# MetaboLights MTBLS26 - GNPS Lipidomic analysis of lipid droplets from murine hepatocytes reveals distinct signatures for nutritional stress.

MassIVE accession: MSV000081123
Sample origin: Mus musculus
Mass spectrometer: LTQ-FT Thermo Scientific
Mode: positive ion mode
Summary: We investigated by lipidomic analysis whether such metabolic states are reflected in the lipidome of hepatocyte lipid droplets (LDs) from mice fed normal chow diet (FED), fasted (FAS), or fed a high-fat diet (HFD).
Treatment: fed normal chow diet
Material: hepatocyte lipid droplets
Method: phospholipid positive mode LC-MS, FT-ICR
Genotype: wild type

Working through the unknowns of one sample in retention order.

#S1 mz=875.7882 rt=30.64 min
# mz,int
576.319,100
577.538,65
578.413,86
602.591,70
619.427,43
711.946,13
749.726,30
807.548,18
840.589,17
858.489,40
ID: Ion formula probably C55H104NO6+. The selected precursor is its M+1 isotope peak.

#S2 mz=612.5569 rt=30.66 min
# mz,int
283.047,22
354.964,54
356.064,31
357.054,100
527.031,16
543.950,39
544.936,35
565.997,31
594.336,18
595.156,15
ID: Ion formula probably C37H74NO5+. Some main peaks are unassigned, so the spectrum may be mixed.

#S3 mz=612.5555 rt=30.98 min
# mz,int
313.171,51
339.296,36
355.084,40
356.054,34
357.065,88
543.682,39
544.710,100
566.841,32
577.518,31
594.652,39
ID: Ion formula probably C37H74NO5+. Some main peaks are unassigned, so the spectrum may be mixed.

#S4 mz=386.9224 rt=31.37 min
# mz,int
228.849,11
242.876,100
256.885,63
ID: Reads as inorganic or metal-containing ion. Confidence 0.80.

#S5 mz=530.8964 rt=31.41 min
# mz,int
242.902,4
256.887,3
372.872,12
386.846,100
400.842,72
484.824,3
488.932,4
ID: Reads as inorganic or metal-containing ion. This scan alone may not settle the call. Confidence 0.74.

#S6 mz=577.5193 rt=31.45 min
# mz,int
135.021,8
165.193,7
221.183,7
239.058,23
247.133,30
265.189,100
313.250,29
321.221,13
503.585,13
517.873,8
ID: Ion formula probably C37H69O4+. Some main peaks are unassigned, so the spectrum may be mixed.

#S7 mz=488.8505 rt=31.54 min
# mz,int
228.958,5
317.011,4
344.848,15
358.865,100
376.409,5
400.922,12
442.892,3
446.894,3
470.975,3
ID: Reads as inorganic or metal-containing ion. Confidence 0.65.

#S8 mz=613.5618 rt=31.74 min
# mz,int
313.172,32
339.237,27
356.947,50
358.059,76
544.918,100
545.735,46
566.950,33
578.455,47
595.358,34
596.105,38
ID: Ion formula probably C37H74NO5+. The selected precursor is its M+1 isotope peak.

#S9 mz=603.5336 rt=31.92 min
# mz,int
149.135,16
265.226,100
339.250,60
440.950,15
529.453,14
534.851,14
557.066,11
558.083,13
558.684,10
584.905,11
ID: Ion formula probably C39H71O4+. Some main peaks are unassigned, so the spectrum may be mixed.

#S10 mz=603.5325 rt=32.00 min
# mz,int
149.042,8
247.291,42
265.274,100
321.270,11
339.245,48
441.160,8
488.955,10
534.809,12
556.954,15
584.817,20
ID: Ion formula probably C39H71O4+. This scan alone may not settle the call. Some main peaks are unassigned, so the spectrum may be mixed.

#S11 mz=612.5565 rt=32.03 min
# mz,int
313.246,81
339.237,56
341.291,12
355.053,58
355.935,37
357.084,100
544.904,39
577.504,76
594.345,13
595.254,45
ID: Ion formula probably C37H74NO5+. This scan alone may not settle the call. Some main peaks are unassigned, so the spectrum may be mixed.

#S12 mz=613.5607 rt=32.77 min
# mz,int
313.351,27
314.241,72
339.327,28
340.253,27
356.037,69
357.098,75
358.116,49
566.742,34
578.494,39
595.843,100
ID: Ion formula probably C37H74NO5+. The selected precursor is its M+1 isotope peak.

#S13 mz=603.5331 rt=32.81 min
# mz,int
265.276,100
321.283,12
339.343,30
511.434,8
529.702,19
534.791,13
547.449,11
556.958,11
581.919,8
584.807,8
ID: Ion formula probably C39H71O4+. Some main peaks are unassigned, so the spectrum may be mixed.

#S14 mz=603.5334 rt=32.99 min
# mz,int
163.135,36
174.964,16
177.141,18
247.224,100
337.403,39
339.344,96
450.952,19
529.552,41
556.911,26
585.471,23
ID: Ion formula probably C39H71O4+. Some main peaks are unassigned, so the spectrum may be mixed.

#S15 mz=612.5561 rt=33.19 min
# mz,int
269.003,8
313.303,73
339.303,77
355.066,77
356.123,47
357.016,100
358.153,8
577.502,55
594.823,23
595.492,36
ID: Ion formula probably C37H74NO5+. This scan alone may not settle the call. Some main peaks are unassigned, so the spectrum may be mixed.

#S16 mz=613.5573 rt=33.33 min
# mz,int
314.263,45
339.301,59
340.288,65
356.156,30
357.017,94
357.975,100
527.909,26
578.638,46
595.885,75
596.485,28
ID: Ion formula probably C37H74NO5+. The selected precursor is its M+1 isotope peak.

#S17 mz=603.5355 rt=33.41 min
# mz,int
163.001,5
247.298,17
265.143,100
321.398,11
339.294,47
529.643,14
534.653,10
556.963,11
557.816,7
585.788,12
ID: Ion formula probably C39H71O4+. Some main peaks are unassigned, so the spectrum may be mixed.

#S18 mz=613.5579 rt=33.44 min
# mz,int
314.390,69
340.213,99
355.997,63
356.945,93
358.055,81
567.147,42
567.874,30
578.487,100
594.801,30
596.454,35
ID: Ion formula probably C37H74NO5+. The selected precursor is its M+1 isotope peak.

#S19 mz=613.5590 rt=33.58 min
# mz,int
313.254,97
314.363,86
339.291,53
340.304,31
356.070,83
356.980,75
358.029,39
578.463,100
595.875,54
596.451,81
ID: Ion formula probably C37H74NO5+. The selected precursor is its M+1 isotope peak.

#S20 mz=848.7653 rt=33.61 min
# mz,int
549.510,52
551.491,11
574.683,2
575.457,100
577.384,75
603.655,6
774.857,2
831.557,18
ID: Ion formula probably C53H102NO6+. This scan alone may not settle the call. Some main peaks are unassigned, so the spectrum may be mixed.

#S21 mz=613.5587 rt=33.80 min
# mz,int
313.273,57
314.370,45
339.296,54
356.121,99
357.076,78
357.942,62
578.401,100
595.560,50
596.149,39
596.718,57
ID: Ion formula probably C37H74NO5+. The selected precursor is its M+1 isotope peak.

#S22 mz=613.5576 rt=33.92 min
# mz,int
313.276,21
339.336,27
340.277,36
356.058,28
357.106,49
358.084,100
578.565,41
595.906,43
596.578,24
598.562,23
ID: Ion formula probably C37H74NO5+. The selected precursor is its M+1 isotope peak.

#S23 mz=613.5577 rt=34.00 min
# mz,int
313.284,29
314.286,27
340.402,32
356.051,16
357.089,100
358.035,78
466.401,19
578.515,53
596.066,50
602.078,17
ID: Ion formula probably C37H74NO5+. The selected precursor is its M+1 isotope peak.

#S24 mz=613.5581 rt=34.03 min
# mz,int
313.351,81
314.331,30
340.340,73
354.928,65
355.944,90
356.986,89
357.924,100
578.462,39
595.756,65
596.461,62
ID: Ion formula probably C37H74NO5+. The selected precursor is its M+1 isotope peak.

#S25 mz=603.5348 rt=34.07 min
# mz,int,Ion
149.157,9,
247.237,13,
265.216,100,C17H29O2+
321.361,14,
339.246,35,
529.426,22,
535.795,8,
547.499,7,
556.964,9,
585.101,11,
ID: Ion formula probably C39H71O4+.

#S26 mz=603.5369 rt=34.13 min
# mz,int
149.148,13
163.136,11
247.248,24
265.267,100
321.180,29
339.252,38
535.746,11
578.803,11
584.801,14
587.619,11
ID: Ion formula probably C39H71O4+. Some main peaks are unassigned, so the spectrum may be mixed.

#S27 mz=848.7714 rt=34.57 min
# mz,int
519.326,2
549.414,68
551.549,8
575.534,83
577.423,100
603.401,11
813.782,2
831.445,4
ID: Ion formula probably C53H102NO6+. This scan alone may not settle the call. Some main peaks are unassigned, so the spectrum may be mixed.

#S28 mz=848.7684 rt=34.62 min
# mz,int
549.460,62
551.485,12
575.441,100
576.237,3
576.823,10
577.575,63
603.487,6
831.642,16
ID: Ion formula probably C53H102NO6+. This scan alone may not settle the call. Some main peaks are unassigned, so the spectrum may be mixed.

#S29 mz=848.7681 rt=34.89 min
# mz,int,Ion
549.473,65,
551.610,19,C38H79O+
574.592,2,
575.451,97,
576.715,4,
577.548,100,
603.522,16,
813.681,2,
831.658,24,
ID: Ion formula probably C53H102NO6+. Confidence 0.52.

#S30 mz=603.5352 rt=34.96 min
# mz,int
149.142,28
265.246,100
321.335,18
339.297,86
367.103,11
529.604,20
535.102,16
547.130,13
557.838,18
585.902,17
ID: Ion formula probably C39H71O4+. Some main peaks are unassigned, so the spectrum may be mixed.
